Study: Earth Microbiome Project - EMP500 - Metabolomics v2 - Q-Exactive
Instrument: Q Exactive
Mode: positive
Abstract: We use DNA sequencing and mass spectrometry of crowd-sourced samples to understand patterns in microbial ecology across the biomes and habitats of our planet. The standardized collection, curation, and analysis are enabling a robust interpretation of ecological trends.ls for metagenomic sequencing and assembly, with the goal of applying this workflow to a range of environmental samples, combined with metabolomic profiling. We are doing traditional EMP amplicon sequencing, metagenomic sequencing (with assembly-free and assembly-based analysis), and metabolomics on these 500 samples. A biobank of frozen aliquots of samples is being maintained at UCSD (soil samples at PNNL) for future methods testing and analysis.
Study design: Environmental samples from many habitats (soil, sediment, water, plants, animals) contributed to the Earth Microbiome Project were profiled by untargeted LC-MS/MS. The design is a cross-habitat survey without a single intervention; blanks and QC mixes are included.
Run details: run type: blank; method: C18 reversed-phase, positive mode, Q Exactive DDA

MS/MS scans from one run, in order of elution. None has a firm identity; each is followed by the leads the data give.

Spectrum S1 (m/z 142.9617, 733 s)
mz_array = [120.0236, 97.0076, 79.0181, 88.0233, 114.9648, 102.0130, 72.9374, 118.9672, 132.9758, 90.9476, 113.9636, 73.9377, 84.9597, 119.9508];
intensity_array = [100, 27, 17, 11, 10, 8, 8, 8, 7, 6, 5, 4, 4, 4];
Reads as inorganic or metal-containing ion. A better scan would help confirm this. Confidence 0.78.

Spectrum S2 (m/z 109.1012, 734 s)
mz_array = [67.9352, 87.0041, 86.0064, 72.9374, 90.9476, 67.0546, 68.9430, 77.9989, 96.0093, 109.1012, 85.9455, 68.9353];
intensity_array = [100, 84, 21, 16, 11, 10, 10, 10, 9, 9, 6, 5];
Ion formula probably C8H13+. Possibly formed in the source. Much of the strong signal is not assigned to this ion.

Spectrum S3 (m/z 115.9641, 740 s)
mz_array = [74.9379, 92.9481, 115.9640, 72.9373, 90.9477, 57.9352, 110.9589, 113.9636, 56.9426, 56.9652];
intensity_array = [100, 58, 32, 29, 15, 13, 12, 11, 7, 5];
Reads as inorganic or metal-containing ion. Confidence 0.80.

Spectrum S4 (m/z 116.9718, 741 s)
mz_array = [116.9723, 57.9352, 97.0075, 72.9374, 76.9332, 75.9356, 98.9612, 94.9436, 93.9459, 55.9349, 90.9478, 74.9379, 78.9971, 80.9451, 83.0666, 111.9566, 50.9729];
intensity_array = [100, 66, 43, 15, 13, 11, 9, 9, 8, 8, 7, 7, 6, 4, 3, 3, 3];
Reads as inorganic or metal-containing ion. Confidence 0.80.

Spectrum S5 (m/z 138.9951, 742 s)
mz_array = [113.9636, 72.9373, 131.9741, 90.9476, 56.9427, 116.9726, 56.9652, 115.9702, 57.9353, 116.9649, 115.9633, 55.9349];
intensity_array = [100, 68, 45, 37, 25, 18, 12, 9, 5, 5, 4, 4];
Reads as inorganic or metal-containing ion. Confidence 0.80.

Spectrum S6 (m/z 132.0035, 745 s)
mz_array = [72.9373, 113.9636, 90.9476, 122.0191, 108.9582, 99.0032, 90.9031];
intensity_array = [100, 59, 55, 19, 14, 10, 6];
Reads as inorganic or metal-containing ion. A better scan would help confirm this. Confidence 0.78.

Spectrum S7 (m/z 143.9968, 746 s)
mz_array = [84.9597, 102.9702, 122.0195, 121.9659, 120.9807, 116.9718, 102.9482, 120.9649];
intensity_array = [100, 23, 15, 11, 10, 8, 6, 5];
Reads as inorganic or metal-containing ion. Confidence 0.80.

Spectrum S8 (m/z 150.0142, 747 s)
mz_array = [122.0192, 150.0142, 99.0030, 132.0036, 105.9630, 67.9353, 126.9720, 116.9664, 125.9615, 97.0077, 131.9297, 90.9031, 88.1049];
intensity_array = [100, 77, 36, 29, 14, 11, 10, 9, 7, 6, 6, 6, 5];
Precursor loses H2O to 132.0036, CO to 122.0192. No formula scored well. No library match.
